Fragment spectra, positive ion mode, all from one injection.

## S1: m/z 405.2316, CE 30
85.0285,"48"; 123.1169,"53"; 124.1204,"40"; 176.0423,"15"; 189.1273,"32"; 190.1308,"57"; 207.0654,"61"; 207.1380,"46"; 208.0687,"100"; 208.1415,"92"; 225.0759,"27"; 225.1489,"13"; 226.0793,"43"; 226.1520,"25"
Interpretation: Ion formula C19H34NO8+; adduct and structure open. The selected precursor is its M+1 isotope peak. tR 187 s.

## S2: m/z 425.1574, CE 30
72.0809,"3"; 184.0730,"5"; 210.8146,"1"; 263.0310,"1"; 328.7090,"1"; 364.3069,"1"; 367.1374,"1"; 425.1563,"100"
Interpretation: Fragments with one fitting formula: 72.0809 C4H10N+. The spectrum may be mixed. tR 193 s.

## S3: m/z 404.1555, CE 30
85.0285,"49" <C4H5O2+>; 109.1012,"7" <C8H13+>; 121.1012,"8" <C9H13+>; 123.1169,"68" <C9H15+>; 145.1013,"6" <C11H13+>; 147.1168,"17" <C11H15+>; 149.0963,"10" <C10H13O+>; 171.1169,"5" <C13H15+>; 175.0391,"20" <C10H7O3+>; 189.1275,"43" <C13H17O+>; 207.0654,"100" <C11H11O4+>; 207.1380,"69" <C13H19O2+>; 225.0761,"29" <C11H13O5+>; 225.1485,"12" <C13H21O3+>
Interpretation: [M+NH4]+ of C17H22O10; a weak lead is Sinapic acid O-glucoside, COc1cc(C=CC(=O)O)cc(OC)c1OC1OC(CO)C(O)C(O)C1O or something close to it. Estimated probability 0.52. The spectrum may be mixed. tR 188 s.
Possible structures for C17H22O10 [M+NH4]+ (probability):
  Sinapic acid O-glucoside, COc1cc(C=CC(=O)O)cc(OC)c1OC1OC(CO)C(O)C(O)C1O: 0.25
  Sinapoylhexoside, COc1cc(C=CC(=O)OC2OC(CO)C(O)C(O)C2O)cc(OC)c1O: 0.24
  something else: 0.51

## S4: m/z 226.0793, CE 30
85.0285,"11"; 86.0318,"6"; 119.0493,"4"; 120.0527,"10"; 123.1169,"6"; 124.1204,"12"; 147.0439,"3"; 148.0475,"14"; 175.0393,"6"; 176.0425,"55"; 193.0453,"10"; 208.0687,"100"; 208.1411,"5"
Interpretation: Ion formula C11H13O5+; adduct and structure open. The selected precursor is its M+1 isotope peak. tR 193 s.

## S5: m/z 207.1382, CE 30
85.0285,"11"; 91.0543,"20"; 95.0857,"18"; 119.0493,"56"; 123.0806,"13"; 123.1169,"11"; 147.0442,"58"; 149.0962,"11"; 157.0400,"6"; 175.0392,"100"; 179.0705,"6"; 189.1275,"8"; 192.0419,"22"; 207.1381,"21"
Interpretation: Ion formula C13H19O2+; adduct and structure open. The spectrum may be mixed. tR 195 s.

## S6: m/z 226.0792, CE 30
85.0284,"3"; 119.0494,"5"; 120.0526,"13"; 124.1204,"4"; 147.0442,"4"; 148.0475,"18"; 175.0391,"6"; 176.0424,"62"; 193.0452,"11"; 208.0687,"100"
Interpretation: Ion formula C11H13O5+; adduct and structure open. The selected precursor is its M+1 isotope peak. tR 186 s.

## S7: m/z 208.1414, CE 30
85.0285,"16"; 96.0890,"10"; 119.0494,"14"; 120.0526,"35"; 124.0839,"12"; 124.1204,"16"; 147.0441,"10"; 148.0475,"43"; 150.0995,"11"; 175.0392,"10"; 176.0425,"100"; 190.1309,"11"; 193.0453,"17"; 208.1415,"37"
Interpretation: Ion formula C13H19O2+; adduct and structure open. The selected precursor is its M+1 isotope peak. tR 192 s.

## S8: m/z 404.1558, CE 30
81.0700,"6" <C6H9+>; 85.0285,"67" <C4H5O2+>; 109.1015,"10" <C8H13+>; 121.1011,"6" <C9H13+>; 123.1170,"100" <C9H15+>; 145.1011,"8" <C11H13+>; 147.1169,"19" <C11H15+>; 149.0963,"9" <C10H13O+>; 175.0394,"23" <C10H7O3+>; 189.1277,"41" <C13H17O+>; 207.0655,"86" <C11H11O4+>; 207.1382,"67" <C13H19O2+>; 225.0762,"18" <C11H13O5+>; 225.1483,"15" <C13H21O3+>
Interpretation: [M+NH4]+ of C17H22O10; a weak lead is Sinapic acid O-glucoside, COc1cc(C=CC(=O)O)cc(OC)c1OC1OC(CO)C(O)C(O)C1O or something close to it. Estimated probability 0.52. The spectrum may be mixed. tR 191 s.
Possible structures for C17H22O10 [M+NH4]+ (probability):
  Sinapic acid O-glucoside, COc1cc(C=CC(=O)O)cc(OC)c1OC1OC(CO)C(O)C(O)C1O: 0.25
  Sinapoylhexoside, COc1cc(C=CC(=O)OC2OC(CO)C(O)C(O)C2O)cc(OC)c1O: 0.24
  something else: 0.51

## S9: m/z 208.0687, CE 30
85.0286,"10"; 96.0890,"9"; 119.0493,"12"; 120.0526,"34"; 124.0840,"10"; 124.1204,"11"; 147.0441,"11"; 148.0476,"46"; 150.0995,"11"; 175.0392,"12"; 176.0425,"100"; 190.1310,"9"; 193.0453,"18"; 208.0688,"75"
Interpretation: Ion formula C11H11O4+; adduct and structure open. The selected precursor is its M+1 isotope peak. tR 194 s.

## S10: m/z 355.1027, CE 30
193.0497,"100" <C10H9O4+>; 291.0727,"9"
Interpretation: [M+H]+ of C16H18O9; a weak lead is Scopolin, COc1cc2ccc(=O)oc2cc1OC1OC(CO)C(O)C(O)C1O or something close to it. A better scan would help confirm this. Estimated probability 0.59. tR 191 s.
Possible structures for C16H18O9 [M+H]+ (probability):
  Scopolin, COc1cc2ccc(=O)oc2cc1OC1OC(CO)C(O)C(O)C1O: 0.59
  Magnolioside, COc1cc2oc(=O)ccc2cc1OC1OC(CO)C(O)C(O)C1O: 0.04
  something else: 0.37

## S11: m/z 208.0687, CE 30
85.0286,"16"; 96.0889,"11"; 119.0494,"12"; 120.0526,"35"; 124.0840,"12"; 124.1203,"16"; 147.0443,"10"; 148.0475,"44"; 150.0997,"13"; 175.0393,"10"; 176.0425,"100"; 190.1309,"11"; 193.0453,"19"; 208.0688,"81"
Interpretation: Ion formula C11H11O4+; adduct and structure open. The selected precursor is its M+1 isotope peak. The spectrum may be mixed. tR 191 s.

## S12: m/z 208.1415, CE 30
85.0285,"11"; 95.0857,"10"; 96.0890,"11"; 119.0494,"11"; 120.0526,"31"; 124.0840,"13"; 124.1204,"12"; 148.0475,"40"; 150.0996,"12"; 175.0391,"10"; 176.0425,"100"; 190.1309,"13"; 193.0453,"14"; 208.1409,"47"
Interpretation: Ion formula C13H19O2+; adduct and structure open. The selected precursor is its M+1 isotope peak. tR 189 s.

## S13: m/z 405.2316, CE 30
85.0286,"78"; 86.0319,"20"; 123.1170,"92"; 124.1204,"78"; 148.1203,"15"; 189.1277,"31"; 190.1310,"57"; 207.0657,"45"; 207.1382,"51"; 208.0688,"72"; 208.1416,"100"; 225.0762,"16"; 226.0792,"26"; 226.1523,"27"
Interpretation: Ion formula C19H34NO8+; adduct and structure open. The selected precursor is its M+1 isotope peak. tR 191 s.

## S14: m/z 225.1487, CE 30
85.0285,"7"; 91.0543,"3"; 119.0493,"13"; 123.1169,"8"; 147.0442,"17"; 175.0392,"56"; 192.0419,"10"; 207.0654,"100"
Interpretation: Ion formula C13H21O3+; adduct and structure open. This ion alone may not settle the call. Some main peaks are unassigned, so the spectrum may be mixed. The spectrum may be mixed. tR 195 s.

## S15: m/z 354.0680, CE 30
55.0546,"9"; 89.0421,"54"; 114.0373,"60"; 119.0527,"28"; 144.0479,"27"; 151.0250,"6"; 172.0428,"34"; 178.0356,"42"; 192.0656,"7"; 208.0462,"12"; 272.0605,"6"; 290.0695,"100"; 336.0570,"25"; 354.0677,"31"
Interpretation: Neutral losses: H2O to 336.0570, C6H8O6 to 178.0356. Tentative formulas, best first: C12H20NO7S2+ (score 0.65, explains 97%). Under C12H20NO7S2+: assigned ions: 336.0570 C12H18NO6S2+, 290.0695 C11H16NO6S+, 192.0656 C10H10NO3+, 172.0428 C7H10NO2S+, 151.0250 C5H11OS2+, 144.0479 C6H10NOS+, 119.0527 C5H11OS+, 114.0373 C5H8NS+, 89.0421 C4H9S+, 55.0546 C4H7+. tR 188 s.

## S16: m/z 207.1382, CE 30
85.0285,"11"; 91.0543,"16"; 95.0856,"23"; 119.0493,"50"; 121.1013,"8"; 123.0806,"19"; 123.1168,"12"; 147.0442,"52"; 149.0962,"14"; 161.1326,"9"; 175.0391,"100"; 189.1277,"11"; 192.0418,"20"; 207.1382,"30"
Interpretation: Ion formula C13H19O2+; adduct and structure open. tR 188 s.

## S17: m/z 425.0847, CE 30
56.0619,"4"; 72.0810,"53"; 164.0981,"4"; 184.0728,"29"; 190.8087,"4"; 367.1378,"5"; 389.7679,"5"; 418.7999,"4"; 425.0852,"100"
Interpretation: Fragments with one fitting formula: 72.0810 C4H10N+. Tentative formulas, best first: C18H21N2O6S2+ (score 0.09, explains 66%). tR 191 s.

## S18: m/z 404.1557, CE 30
85.0285,"36" <C4H5O2+>; 109.1013,"6" <C8H13+>; 121.1012,"4" <C9H13+>; 123.1169,"55" <C9H15+>; 145.1011,"4" <C11H13+>; 147.1168,"11" <C11H15+>; 149.0964,"5" <C10H13O+>; 171.1172,"5" <C13H15+>; 175.0392,"23" <C10H7O3+>; 189.1275,"23" <C13H17O+>; 207.0654,"100" <C11H11O4+>; 207.1381,"42" <C13H19O2+>; 225.0760,"24" <C11H13O5+>; 225.1482,"8" <C13H21O3+>
Interpretation: [M+NH4]+ of C17H22O10; a weak lead is Sinapic acid O-glucoside, COc1cc(C=CC(=O)O)cc(OC)c1OC1OC(CO)C(O)C(O)C1O or something close to it. Estimated probability 0.52. The spectrum may be mixed. tR 195 s.
Possible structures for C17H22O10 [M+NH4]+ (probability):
  Sinapic acid O-glucoside, COc1cc(C=CC(=O)O)cc(OC)c1OC1OC(CO)C(O)C(O)C1O: 0.25
  Sinapoylhexoside, COc1cc(C=CC(=O)OC2OC(CO)C(O)C(O)C2O)cc(OC)c1O: 0.24
  something else: 0.51

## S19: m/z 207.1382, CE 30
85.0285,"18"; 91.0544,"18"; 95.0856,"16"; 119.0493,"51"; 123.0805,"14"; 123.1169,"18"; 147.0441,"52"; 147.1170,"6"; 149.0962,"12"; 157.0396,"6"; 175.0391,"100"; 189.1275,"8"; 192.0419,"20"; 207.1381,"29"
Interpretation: Ion formula C13H19O2+; adduct and structure open. tR 191 s.

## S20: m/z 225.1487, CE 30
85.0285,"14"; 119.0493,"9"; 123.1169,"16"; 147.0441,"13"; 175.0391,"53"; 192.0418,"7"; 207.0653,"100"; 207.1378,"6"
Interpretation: Tentative composition C13H21O3+. This ion alone may not settle the call. Some main peaks are unassigned, so the spectrum may be mixed. The spectrum may be mixed. tR 192 s.

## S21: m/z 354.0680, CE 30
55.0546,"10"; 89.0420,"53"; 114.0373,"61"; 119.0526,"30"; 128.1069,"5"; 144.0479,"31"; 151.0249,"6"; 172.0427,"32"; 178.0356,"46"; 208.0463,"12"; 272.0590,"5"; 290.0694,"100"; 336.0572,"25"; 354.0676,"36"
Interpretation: Neutral losses: H2O to 336.0572, C6H8O6 to 178.0356. Tentative formulas, best first: C12H20NO7S2+ (score 0.59, explains 95%). Under C12H20NO7S2+: fragment formulas: 336.0572 C12H18NO6S2+, 290.0694 C11H16NO6S+, 272.0590 C11H14NO5S+, 172.0427 C7H10NO2S+, 151.0249 C5H11OS2+, 144.0479 C6H10NOS+, 128.1069 C7H14NO+, 119.0526 C5H11OS+, 114.0373 C5H8NS+, 89.0420 C4H9S+, 55.0546 C4H7+. tR 192 s.

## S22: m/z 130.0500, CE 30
84.0445,"100" <C4H6NO+ (CH2O2 lost)>; 130.0500,"19" <C5H8NO3+ precursor>
Interpretation: C5H8NO3+; most likely C5H7NO3 as [M+H]+. No structure assigned. Estimated probability 0.71. tR 193 s.
Possible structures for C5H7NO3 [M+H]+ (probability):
  Pyroglutamic acid, O=C1CCC(C(=O)O)N1: 0.30
  (3-methyl-4-oxoazetidin-2-yl) formate, CC1C(=O)NC1OC=O: 0.04
  something else: 0.66

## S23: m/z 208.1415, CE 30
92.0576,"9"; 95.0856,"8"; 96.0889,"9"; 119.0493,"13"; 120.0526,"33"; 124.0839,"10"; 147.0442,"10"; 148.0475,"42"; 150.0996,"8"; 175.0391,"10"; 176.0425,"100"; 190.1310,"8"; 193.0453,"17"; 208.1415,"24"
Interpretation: Ion formula C13H19O2+; adduct and structure open. The selected precursor is its M+1 isotope peak. The spectrum may be mixed. tR 195 s.

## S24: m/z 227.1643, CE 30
95.0492,"70" <C6H7O+>; 97.0648,"23" <C6H9O+>; 99.0805,"32" <C6H11O+>; 115.0754,"22" <C6H11O2+>; 121.1014,"31" <C9H13+>; 127.0753,"24" <C7H11O2+>; 133.1012,"49" <C10H13+ (C3H10O3 lost)>; 153.0911,"49" <C9H13O2+ (C4H10O lost)>; 173.1330,"25" <C13H17+ (3 H2O lost)>; 177.0444,"34"; 191.1433,"27" <C13H19O+ (2 H2O lost)>; 209.0706,"77"; 209.1539,"49" <C13H21O2+ (H2O lost)>; 227.1642,"100" <C13H23O3+ precursor>
Interpretation: C13H23O3+; most likely C13H22O3 as [M+H]+. No structure assigned. Estimated probability 0.87. tR 188 s.

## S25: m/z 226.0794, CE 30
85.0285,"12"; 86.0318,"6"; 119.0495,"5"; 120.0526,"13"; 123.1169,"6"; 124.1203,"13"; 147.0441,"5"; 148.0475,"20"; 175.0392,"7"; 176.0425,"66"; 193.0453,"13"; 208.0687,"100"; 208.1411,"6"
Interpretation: Ion formula C11H13O5+; adduct and structure open. The selected precursor is its M+1 isotope peak. tR 189 s.

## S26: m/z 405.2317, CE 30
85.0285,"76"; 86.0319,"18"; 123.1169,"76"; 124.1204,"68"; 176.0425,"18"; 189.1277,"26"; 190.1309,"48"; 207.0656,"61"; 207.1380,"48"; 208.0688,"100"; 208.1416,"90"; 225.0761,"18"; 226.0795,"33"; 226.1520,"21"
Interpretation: Ion formula C19H34NO8+; adduct and structure open. The selected precursor is its M+1 isotope peak. tR 194 s.

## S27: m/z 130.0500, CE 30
84.0445,"100" <C4H6NO+ (CH2O2 lost)>; 130.0502,"19" <C5H8NO3+ precursor>
Interpretation: C5H8NO3+; most likely C5H7NO3 as [M+H]+. No structure assigned. A better scan would help confirm this. Estimated probability 0.73. tR 187 s.
Possible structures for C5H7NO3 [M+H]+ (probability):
  Pyroglutamic acid, O=C1CCC(C(=O)O)N1: 0.32
  2-methylidene-1,3-oxazolidine-4-carboxylic acid, C=C1NC(C(=O)O)CO1: 0.06
  something else: 0.62

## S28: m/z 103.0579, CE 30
55.0545,"3" <C4H7+ (CH4S lost)>; 60.0810,"7"; 61.0109,"64" <C2H5S+ (C3H6 lost)>; 103.0577,"100" <C5H11S+ precursor>
Interpretation: Tentative composition C5H11S+. Estimated probability 0.66. tR 187 s.

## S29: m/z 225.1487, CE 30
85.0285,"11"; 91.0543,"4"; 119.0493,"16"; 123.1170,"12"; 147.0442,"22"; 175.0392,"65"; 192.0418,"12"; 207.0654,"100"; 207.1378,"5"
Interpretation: Ion formula C13H21O3+; adduct and structure open. This ion alone may not settle the call. Some main peaks are unassigned, so the spectrum may be mixed. The spectrum may be mixed. tR 188 s.

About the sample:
Sample origin: Arabidopsis thaliana
Instrument: Thermo Q Exactive HF hybrid Orbitrap
Sample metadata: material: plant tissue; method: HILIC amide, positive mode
Study: Arabidopsis Nit1 knockout metabolomics
